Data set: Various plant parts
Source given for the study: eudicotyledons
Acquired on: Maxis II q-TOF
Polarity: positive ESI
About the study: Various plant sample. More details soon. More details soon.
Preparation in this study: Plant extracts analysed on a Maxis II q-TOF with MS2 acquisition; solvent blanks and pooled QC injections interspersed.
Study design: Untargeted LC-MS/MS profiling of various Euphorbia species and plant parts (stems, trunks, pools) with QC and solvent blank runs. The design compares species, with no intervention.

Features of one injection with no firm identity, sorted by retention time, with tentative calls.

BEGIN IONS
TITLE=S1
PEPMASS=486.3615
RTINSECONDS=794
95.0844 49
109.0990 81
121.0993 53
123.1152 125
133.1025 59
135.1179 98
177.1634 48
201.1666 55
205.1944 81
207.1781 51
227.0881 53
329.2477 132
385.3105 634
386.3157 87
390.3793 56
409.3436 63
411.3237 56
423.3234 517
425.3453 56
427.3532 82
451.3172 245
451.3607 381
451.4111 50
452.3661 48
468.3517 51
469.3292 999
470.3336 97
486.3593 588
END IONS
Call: Fragment formulas: 469.3292 C30H45O4+, 451.3172 C30H43O3+, 423.3234 C29H43O2+, 385.3105 C26H41O2+. Best ion formula, uncertain: C30H48NO4+.

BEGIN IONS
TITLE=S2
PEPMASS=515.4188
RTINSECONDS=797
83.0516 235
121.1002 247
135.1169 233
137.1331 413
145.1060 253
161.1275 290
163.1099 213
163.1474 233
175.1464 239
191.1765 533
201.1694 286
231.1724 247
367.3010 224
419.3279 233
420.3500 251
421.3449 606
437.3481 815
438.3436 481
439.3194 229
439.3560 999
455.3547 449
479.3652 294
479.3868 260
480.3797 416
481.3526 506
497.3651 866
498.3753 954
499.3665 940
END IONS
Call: Best ion formula, uncertain: C32H55N2O3+. This ion alone may not settle the call.

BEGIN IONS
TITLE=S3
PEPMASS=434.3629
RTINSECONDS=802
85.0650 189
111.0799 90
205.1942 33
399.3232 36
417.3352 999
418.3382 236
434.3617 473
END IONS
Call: Fragments: 417.3352 C27H45O3+, 111.0799 C7H11O+, 85.0650 C5H9O+. Best ion formula, uncertain: C27H48NO3+.

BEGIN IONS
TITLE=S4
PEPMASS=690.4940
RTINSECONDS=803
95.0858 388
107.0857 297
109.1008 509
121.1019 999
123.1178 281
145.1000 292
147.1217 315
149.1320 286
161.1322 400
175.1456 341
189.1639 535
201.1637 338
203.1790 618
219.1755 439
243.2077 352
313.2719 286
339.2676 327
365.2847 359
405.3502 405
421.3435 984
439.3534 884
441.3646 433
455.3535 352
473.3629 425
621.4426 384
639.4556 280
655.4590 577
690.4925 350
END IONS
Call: Fragments: 439.3534 C30H47O2+, 421.3435 C30H45O+. Best ion formula, uncertain: C40H68NO8+.

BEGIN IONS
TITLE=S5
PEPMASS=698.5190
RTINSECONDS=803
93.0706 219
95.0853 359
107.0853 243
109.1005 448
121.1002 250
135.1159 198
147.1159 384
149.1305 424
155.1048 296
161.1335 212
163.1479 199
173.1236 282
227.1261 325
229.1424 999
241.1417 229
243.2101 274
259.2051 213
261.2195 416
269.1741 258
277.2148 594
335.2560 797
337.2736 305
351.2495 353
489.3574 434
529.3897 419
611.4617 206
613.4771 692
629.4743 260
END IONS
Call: Formula candidates: C39H73NO7P+ (score 0.08, explains 96%). Fragments with one fitting formula: 93.0706 C7H9+.

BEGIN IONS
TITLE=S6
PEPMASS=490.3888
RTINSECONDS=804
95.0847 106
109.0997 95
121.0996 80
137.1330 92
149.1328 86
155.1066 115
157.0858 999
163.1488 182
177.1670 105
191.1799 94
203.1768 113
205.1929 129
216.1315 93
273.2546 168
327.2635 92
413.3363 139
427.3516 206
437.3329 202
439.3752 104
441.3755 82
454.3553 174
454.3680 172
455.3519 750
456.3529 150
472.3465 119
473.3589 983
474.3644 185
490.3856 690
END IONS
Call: Composition C30H52NO4+; not identified further. A better scan would help confirm this.

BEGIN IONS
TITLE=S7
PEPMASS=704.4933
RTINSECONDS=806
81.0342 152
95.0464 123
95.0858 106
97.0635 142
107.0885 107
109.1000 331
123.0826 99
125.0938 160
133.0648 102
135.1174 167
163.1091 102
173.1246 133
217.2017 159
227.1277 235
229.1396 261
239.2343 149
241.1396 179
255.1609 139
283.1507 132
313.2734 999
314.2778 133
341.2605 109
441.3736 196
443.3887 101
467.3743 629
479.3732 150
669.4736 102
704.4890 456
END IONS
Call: Best ion formula, uncertain: C37H70NO11+. A better scan would help confirm this.

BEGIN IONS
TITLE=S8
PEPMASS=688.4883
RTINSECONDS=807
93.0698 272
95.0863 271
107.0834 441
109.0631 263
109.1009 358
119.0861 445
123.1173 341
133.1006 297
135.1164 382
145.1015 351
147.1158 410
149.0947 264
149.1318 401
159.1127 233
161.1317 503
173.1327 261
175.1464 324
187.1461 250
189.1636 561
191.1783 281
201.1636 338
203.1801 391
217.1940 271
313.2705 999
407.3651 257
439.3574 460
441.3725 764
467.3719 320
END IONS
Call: Formula candidates: C37H71NO8P+ (score 0.22, explains 100%). Fragments with one fitting formula: 95.0863 C7H11+.

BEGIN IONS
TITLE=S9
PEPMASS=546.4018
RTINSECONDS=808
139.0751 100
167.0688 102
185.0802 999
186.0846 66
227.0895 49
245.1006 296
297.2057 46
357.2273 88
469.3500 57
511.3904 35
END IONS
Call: Fragment formulas: 245.1006 C11H17O6+, 185.0802 C9H13O4+, 167.0688 C9H11O3+, 139.0751 C8H11O2+. Ion C29H56NO8+, likely [M+NH4]+ of C29H52O8; structure open.

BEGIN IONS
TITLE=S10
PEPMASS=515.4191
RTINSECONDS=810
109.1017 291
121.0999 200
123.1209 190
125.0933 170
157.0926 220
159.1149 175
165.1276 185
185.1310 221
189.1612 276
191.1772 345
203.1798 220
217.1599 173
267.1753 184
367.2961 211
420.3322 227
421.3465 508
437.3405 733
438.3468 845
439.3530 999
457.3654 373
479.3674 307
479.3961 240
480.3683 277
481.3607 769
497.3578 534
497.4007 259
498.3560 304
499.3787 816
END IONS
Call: Best ion formula, uncertain: C32H55N2O3+. This ion alone may not settle the call.

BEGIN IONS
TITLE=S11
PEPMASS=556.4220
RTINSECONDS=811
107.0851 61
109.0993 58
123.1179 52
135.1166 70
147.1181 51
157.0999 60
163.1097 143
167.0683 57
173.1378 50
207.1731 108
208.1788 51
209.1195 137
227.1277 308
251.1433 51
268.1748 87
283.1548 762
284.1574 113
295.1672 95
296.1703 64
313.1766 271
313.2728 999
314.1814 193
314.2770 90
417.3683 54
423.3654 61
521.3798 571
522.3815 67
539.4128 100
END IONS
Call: Best ion formula, uncertain: C31H58NO7+.

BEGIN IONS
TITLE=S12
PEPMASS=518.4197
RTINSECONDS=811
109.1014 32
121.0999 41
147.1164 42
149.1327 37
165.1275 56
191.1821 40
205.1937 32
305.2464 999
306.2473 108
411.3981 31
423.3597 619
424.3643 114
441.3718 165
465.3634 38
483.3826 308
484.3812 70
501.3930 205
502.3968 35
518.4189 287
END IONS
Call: Ion C32H56NO4+, likely [M+NH4]+ of C32H52O4; structure open. A better scan would help confirm this.

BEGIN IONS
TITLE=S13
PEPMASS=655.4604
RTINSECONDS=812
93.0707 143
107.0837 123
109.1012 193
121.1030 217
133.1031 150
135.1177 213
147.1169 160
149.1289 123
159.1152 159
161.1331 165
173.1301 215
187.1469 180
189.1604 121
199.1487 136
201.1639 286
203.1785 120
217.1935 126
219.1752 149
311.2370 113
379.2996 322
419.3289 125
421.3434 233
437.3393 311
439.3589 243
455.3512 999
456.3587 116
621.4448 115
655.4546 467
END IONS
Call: Best ion formula, uncertain: C40H63O7+. This ion alone may not settle the call.

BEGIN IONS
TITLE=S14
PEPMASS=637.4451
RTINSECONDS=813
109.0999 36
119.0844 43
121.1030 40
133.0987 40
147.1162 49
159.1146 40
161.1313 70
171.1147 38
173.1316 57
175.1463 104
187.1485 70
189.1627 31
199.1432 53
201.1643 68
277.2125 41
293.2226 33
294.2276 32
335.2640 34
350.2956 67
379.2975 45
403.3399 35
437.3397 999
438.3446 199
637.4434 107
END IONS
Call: Peaks explained: 437.3397 C30H45O2+, 187.1485 C14H19+, 175.1463 C13H19+. Ion C40H61O6+, likely [M+H]+ of C40H60O6; structure open.

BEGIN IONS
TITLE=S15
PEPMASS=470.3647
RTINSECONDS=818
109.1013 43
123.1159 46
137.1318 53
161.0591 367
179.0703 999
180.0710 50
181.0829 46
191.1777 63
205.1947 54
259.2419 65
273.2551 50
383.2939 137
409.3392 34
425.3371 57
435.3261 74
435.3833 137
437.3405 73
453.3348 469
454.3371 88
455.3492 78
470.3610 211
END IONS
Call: Best ion formula, uncertain: C30H48NO3+.

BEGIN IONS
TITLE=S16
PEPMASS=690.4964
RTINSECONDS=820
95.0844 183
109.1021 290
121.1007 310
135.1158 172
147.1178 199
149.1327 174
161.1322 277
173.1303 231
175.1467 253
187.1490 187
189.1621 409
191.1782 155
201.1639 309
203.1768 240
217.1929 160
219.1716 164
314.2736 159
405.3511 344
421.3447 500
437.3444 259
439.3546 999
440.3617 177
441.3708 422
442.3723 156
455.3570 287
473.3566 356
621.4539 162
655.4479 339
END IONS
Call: Assigned ions: 441.3708 C30H49O2+, 439.3546 C30H47O2+, 421.3447 C30H45O+. Best ion formula, uncertain: C40H68NO8+.

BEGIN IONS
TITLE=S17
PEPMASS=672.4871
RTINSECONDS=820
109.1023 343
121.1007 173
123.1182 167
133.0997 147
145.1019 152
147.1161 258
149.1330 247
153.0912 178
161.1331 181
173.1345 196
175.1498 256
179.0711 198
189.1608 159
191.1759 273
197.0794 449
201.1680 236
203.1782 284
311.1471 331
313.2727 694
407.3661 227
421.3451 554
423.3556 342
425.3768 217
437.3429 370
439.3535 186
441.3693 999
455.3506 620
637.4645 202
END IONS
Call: Fragments with one fitting formula: 109.1023 C8H13+.

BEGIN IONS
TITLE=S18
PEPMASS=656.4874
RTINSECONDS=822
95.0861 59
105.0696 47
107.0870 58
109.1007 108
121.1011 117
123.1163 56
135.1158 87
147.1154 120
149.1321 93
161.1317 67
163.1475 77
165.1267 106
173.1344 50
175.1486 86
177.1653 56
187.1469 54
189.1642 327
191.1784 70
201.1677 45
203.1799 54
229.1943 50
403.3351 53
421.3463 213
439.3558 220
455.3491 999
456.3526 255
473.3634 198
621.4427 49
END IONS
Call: Ion C40H66NO6+, likely [M+NH4]+ of C40H62O6; structure open. Likely class: Prenol lipids.

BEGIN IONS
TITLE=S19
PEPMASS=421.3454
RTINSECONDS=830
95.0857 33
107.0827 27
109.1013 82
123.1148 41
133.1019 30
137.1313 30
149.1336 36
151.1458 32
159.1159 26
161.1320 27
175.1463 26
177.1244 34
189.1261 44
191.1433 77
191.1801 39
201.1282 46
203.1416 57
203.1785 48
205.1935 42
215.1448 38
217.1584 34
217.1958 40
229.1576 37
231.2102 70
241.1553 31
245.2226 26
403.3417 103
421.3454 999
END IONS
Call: Composition C30H45O+; not identified further. A better scan would help confirm this.
